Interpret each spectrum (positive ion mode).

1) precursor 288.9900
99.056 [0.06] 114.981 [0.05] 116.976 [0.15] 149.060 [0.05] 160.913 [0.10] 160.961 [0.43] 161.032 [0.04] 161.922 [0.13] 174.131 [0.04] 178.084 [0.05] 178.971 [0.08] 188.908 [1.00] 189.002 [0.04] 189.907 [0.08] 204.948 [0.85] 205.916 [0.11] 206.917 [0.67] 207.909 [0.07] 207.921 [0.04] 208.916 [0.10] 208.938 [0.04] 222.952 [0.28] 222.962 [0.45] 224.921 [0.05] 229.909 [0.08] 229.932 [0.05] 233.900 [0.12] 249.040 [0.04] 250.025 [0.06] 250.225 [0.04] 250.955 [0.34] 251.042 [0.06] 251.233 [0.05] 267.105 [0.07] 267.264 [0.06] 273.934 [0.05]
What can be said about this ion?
Reads as inorganic or metal-containing ion. It comes off at 3.1 min.

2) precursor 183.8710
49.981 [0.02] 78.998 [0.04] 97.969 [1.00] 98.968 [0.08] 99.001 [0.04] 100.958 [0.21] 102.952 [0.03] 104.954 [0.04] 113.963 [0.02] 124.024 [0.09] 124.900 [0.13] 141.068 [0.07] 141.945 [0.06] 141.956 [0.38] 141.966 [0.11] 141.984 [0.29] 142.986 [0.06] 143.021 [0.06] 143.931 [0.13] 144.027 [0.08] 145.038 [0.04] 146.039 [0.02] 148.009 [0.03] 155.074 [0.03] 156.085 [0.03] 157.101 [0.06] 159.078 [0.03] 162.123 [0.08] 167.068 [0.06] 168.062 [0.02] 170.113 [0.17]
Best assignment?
Reads as inorganic or metal-containing ion. It comes off at 2.9 min.

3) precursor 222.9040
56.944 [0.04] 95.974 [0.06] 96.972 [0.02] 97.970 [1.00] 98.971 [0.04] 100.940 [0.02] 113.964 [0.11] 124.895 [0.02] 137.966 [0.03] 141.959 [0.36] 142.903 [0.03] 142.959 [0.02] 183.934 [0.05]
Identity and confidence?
Reads as inorganic or metal-containing ion. It comes off at 2.9 min.

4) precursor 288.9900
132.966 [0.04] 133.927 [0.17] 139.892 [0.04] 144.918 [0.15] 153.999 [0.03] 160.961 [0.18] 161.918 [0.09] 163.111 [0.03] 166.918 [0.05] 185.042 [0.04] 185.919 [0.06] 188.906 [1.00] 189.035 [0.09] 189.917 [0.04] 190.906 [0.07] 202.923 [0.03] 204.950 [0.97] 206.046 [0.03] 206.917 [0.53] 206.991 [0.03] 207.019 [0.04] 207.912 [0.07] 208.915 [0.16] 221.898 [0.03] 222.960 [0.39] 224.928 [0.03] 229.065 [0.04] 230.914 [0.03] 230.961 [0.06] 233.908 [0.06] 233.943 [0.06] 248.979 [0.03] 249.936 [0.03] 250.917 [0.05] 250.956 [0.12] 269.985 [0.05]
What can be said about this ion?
Reads as inorganic or metal-containing ion. It comes off at 3.1 min.

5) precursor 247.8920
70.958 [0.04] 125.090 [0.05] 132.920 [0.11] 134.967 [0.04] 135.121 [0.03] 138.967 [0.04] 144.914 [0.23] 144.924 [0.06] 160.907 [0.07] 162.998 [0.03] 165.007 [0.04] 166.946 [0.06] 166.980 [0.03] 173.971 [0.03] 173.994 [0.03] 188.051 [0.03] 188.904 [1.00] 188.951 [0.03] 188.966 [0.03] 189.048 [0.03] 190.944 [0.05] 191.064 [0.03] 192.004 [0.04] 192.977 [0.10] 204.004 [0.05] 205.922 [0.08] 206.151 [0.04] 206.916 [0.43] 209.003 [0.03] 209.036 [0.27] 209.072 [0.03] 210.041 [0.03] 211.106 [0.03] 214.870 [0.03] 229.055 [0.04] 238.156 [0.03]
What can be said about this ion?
Reads as inorganic or metal-containing ion. It comes off at 3.0 min.

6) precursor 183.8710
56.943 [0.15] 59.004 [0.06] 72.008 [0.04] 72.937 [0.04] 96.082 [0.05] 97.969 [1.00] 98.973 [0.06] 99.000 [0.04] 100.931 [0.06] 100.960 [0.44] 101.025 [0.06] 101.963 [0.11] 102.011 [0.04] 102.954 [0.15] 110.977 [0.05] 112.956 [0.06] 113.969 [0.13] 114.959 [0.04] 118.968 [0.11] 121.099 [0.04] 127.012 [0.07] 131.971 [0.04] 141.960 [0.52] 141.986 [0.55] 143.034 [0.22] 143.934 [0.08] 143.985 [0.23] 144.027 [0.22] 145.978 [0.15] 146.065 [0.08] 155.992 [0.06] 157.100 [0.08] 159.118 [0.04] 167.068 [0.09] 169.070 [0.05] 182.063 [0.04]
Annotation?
Reads as inorganic or metal-containing ion. It comes off at 2.9 min.

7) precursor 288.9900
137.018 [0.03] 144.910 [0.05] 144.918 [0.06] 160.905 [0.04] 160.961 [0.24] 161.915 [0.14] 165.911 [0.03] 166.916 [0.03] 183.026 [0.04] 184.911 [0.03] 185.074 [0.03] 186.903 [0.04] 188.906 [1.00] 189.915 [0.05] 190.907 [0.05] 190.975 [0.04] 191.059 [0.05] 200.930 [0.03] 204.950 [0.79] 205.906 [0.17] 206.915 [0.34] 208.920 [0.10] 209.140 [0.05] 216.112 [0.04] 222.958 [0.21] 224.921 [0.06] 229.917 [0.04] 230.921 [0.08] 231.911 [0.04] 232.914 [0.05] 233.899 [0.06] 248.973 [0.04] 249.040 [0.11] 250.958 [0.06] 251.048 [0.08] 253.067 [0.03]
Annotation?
Reads as inorganic or metal-containing ion. It comes off at 3.1 min.

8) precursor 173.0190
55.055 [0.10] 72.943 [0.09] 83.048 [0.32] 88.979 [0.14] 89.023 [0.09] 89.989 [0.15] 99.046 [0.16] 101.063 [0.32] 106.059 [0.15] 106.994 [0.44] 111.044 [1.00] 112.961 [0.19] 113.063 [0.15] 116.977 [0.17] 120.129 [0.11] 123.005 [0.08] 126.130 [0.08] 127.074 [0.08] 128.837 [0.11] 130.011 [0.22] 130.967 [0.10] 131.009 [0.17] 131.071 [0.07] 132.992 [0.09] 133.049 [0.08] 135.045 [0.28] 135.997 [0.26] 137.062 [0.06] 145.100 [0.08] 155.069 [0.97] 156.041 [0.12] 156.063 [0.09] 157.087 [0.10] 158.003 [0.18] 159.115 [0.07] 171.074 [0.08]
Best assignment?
Neutral losses: C2H2O to 131.009. It comes off at 3.0 min.

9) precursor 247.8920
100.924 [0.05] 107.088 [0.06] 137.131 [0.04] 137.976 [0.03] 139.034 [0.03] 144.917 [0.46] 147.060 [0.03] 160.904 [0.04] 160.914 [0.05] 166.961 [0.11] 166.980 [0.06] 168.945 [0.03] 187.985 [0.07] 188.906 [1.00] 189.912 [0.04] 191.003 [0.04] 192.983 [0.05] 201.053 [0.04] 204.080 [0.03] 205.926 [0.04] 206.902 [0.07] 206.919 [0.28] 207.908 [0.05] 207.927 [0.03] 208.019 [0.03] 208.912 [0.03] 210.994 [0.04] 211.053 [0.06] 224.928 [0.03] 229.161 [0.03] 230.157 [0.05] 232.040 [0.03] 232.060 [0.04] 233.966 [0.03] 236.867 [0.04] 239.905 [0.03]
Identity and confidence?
Reads as inorganic or metal-containing ion. It comes off at 3.0 min.

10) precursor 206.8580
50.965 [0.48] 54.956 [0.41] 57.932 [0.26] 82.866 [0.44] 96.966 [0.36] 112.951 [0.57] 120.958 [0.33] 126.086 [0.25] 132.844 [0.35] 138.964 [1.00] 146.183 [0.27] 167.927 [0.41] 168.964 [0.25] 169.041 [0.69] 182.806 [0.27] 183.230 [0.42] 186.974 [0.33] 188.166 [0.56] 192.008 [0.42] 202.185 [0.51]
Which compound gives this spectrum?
Reads as inorganic or metal-containing ion. It comes off at 3.1 min.

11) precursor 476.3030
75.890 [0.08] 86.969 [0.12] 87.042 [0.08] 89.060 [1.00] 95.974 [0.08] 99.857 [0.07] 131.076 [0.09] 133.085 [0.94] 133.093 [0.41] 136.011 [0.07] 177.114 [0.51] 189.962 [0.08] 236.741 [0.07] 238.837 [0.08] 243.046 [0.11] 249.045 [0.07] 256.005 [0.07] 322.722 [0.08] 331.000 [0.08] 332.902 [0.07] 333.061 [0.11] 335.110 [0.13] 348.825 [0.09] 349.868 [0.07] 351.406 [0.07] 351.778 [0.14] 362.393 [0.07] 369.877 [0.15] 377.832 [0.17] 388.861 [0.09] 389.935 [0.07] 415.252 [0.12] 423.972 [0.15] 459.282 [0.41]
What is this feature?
Best ion formula, uncertain: C27H42NO6+. The call may need more than this one scan. It comes off at 3.2 min.

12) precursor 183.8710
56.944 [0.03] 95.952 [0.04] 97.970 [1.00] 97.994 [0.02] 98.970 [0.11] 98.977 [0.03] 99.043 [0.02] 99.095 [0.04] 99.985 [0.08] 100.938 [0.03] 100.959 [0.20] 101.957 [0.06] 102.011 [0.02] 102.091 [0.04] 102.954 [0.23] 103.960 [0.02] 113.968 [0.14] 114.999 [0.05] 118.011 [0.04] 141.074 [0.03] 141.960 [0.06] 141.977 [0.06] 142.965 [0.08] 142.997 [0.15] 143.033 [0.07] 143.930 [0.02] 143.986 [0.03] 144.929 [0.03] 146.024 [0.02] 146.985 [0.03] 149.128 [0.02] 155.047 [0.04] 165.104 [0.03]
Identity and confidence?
Reads as inorganic or metal-containing ion. It comes off at 2.9 min.

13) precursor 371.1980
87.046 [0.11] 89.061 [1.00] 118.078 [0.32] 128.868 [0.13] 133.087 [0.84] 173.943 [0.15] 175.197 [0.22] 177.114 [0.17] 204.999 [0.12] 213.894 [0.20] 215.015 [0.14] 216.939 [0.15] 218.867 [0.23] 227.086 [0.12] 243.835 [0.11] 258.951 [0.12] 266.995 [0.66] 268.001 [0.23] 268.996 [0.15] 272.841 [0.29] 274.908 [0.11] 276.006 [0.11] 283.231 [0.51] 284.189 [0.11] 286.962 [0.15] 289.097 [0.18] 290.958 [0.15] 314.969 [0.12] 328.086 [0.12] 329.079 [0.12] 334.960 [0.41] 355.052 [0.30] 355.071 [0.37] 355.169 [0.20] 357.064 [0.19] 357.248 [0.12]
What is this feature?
Best ion formula, uncertain: C21H27N2O4+. Some main peaks are unassigned, so the spectrum may be mixed. It comes off at 3.0 min.

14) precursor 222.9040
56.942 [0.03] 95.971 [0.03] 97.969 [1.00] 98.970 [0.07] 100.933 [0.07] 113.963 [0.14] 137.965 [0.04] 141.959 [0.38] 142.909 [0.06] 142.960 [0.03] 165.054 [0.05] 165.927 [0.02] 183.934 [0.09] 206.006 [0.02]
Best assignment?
Reads as inorganic or metal-containing ion. It comes off at 2.9 min.

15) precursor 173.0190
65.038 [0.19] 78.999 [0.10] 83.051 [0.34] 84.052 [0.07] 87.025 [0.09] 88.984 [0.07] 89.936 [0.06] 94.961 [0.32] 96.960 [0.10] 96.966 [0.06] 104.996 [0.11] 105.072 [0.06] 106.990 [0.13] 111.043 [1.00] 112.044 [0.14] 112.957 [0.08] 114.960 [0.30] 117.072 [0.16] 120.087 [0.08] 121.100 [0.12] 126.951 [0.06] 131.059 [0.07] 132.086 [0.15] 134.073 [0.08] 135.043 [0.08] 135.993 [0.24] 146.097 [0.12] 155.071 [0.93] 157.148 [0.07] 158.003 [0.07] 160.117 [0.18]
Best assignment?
No annotation. It comes off at 3.0 min.

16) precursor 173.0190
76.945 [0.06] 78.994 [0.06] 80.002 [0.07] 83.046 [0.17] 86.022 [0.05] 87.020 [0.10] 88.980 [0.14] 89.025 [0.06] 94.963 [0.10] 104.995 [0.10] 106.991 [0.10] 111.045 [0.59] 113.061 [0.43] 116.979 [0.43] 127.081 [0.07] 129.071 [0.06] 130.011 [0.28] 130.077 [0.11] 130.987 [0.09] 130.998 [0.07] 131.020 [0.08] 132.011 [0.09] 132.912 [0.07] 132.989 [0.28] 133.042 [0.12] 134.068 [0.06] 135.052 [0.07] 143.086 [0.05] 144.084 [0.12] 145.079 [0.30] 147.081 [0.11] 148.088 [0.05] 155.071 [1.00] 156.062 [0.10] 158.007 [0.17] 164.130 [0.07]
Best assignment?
Unknown. It comes off at 3.0 min.

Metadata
Mass spectrometer: Xevo TQ MS
Sample: run type: blank
Dataset: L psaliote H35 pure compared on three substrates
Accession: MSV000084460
